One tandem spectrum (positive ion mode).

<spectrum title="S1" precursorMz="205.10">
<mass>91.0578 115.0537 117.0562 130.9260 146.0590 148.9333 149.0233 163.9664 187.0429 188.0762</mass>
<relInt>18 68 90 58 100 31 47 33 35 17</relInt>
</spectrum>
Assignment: Reads as inorganic or metal-containing ion. A better scan would help confirm this. Eluted at 7.1 min.

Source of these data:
Source: Mus musculus
MS platform: ABI Sciex 5600 TripleTOF
Genotype: Ahr heterozygous (Ahr+/-)
Material: serum
Treatment: none (chow diet)
Sample: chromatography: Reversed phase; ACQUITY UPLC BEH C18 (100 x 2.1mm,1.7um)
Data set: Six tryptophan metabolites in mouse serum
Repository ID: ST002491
